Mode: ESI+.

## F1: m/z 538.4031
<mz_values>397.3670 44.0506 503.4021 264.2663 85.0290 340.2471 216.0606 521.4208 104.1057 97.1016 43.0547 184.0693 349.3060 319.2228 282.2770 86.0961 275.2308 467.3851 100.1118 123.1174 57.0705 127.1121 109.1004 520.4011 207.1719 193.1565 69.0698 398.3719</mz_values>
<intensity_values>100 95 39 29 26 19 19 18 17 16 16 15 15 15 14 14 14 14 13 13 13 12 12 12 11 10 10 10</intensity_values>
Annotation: Small ions: 123.1174 C9H15+, 104.1057 C5H14NO+, 100.1118 C6H14N+, 97.1016 C7H13+, 86.0961 C5H12N+, 85.0290 C4H5O2+, 69.0698 C5H9+, 57.0705 C4H9+, 44.0506 C2H6N+, 43.0547 C3H7+. Possible markers: 104.1057 (choline).

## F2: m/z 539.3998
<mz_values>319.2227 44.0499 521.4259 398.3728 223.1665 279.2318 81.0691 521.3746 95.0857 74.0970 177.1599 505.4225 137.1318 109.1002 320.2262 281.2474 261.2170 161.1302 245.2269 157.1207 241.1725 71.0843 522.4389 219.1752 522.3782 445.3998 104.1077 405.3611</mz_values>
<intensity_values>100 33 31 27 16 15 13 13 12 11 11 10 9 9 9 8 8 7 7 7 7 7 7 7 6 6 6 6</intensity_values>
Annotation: Small ions: 137.1318 C10H17+, 104.1077 C5H14NO+, 95.0857 C7H11+, 74.0970 C4H12N+, 71.0843 C5H11+, 44.0499 C2H6N+.

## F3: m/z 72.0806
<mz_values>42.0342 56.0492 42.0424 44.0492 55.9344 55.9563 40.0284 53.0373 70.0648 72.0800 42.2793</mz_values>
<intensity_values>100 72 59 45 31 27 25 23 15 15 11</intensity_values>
<label>"C2H4N+ loss of C2H6" "C3H6N+ loss of CH4" "" "C2H6N+ loss of C2H4" "" "" "" "" "" "C4H10N+ precursor" ""</label>
Annotation: Tentative composition C4H10N+. The call may need more than this one scan. (p = 0.70).

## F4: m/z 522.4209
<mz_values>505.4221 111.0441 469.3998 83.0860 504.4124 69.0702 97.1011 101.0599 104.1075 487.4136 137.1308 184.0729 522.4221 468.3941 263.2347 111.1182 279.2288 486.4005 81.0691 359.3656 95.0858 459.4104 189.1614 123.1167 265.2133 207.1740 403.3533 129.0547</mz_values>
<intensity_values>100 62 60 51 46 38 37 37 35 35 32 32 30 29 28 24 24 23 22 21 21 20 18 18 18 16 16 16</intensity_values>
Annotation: Mass differences fit 2 H2O to 486.4005. Small ions: 123.1167 C9H15+, 104.1075 C5H14NO+, 97.1011 C7H13+, 95.0858 C7H11+, 83.0860 C6H11+, 69.0702 C5H9+. Possible markers: 104.1075 (choline).

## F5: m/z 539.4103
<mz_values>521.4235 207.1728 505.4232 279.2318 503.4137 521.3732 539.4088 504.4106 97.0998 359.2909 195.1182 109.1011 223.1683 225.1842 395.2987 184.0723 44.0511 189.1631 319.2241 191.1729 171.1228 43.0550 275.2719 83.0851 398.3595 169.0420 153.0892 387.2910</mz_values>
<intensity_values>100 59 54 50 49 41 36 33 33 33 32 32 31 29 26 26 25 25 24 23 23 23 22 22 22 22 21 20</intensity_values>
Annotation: Mass differences fit H2S to 505.4232. Small ions: 109.1011 C8H13+, 83.0851 C6H11+, 43.0550 C3H7+.

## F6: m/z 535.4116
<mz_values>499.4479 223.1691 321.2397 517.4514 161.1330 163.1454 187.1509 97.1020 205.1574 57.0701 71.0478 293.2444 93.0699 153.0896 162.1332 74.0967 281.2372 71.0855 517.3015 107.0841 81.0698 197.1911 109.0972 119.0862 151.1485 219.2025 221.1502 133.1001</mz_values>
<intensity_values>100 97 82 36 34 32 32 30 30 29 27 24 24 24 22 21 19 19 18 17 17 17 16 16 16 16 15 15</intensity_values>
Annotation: Small ions: 161.1330 C12H17+, 151.1485 C11H19+, 119.0862 C9H11+, 97.1020 C7H13+, 93.0699 C7H9+, 81.0698 C6H9+, 74.0967 C4H12N+, 71.0855 C5H11+, 57.0701 C4H9+.

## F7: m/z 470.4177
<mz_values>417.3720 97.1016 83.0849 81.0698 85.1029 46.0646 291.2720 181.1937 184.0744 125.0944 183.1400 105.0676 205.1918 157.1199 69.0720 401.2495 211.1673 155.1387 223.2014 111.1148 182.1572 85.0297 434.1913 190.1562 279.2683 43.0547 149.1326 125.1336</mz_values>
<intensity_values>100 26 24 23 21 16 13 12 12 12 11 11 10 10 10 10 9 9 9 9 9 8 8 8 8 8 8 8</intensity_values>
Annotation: Small ions: 149.1326 C11H17+, 97.1016 C7H13+, 83.0849 C6H11+, 81.0698 C6H9+, 46.0646 C2H8N+, 43.0547 C3H7+. Tentative formulas, best first: C28H56NO4+ (score 0.26, explains 46%).

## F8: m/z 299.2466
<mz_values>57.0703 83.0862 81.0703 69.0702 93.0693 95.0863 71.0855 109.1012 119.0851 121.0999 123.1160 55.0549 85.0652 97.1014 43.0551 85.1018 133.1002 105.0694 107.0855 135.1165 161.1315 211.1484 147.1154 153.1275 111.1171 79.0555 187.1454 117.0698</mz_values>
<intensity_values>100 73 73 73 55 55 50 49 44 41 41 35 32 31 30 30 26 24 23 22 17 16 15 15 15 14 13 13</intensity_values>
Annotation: Small ions: 135.1165 C10H15+, 119.0851 C9H11+, 117.0698 C9H9+, 111.1171 C8H15+, 109.1012 C8H13+, 107.0855 C8H11+, 105.0694 C8H9+, 97.1014 C7H13+, 95.0863 C7H11+, 93.0693 C7H9+, 85.1018 C6H13+, 85.0652 C5H9O+, 83.0862 C6H11+, 81.0703 C6H9+, 71.0855 C5H11+, 69.0702 C5H9+, 57.0703 C4H9+, 55.0549 C4H7+, 43.0551 C3H7+. Tentative formulas, best first: C20H31N2+ (score 0.09, explains 96%).

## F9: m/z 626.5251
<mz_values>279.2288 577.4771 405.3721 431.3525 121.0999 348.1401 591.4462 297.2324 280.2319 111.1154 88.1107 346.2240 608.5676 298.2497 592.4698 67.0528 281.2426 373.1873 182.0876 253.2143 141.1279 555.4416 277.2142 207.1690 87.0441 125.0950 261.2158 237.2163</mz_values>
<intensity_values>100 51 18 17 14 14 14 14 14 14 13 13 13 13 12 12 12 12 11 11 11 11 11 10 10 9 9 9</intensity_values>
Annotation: Small ions: 141.1279 C9H17O+, 87.0441 C4H7O2+.

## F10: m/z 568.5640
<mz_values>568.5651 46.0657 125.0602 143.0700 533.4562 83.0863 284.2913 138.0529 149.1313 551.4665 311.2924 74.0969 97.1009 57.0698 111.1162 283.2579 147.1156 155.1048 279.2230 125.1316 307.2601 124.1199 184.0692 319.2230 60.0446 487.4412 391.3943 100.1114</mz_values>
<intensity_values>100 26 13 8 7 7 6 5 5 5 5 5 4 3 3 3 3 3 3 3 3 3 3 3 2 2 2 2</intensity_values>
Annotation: Small ions: 125.1316 C9H17+, 125.0602 C7H9O2+, 111.1162 C8H15+, 100.1114 C6H14N+, 97.1009 C7H13+, 83.0863 C6H11+, 74.0969 C4H12N+, 60.0446 C2H6NO+, 57.0698 C4H9+, 46.0657 C2H8N+. Tentative formulas, best first: C36H74NO3+ (score 0.28, explains 64%).

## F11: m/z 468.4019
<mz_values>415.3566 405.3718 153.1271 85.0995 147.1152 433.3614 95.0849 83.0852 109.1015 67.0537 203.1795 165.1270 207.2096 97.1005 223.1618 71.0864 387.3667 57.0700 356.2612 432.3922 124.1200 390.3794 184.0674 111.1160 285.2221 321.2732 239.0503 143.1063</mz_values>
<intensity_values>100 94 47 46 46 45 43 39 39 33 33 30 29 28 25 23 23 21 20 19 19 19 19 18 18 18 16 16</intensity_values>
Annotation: Small ions: 111.1160 C8H15+, 109.1015 C8H13+, 97.1005 C7H13+, 95.0849 C7H11+, 83.0852 C6H11+, 71.0864 C5H11+, 67.0537 C5H7+, 57.0700 C4H9+. Tentative formulas, best first: C28H54NO4+ (score 0.12, explains 68%).

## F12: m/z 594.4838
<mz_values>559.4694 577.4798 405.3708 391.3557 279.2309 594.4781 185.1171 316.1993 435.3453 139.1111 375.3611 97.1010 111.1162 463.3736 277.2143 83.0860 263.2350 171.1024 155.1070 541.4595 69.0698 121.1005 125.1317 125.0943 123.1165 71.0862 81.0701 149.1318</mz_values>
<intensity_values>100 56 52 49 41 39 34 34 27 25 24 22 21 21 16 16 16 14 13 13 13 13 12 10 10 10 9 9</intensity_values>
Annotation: Small ions: 155.1070 C9H15O2+, 149.1318 C11H17+, 125.1317 C9H17+, 123.1165 C9H15+, 121.1005 C9H13+, 111.1162 C8H15+, 97.1010 C7H13+, 83.0860 C6H11+, 81.0701 C6H9+, 71.0862 C5H11+, 69.0698 C5H9+.

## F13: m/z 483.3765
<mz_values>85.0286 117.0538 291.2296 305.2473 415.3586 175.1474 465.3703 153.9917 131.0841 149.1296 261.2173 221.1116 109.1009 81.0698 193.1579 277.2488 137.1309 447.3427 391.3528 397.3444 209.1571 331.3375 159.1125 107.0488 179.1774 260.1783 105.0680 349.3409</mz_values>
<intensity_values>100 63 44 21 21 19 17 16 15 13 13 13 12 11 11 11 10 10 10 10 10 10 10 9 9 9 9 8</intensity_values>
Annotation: Small ions: 117.0538 C5H9O3+, 109.1009 C8H13+, 85.0286 C4H5O2+, 81.0698 C6H9+.

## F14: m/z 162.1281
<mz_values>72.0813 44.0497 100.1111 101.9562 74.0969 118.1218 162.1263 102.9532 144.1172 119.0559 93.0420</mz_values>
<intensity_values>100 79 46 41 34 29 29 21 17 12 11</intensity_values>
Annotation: Tentative formulas, best first: C11H16N+ (score 0.92, explains 48%). The first would be C11H15N as [M+H]+. Under C11H16N+: main product ions: 74.0969 C4H12N+, 72.0813 C4H10N+, 44.0497 C2H6N+.

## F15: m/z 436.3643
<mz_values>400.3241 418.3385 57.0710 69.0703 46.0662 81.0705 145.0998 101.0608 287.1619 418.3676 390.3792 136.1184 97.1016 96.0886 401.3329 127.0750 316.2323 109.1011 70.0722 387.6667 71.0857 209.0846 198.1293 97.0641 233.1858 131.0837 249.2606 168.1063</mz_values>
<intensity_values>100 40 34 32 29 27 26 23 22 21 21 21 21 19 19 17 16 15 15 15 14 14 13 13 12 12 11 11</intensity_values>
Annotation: Small ions: 109.1011 C8H13+, 97.1016 C7H13+, 81.0705 C6H9+, 71.0857 C5H11+, 69.0703 C5H9+, 57.0710 C4H9+, 46.0662 C2H8N+.

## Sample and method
Sample origin: Homo sapiens
Acquired on: 6545 Q-TOF LC/MS
Study: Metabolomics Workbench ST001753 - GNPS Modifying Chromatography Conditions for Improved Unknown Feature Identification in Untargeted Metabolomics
Keywords: GNPS
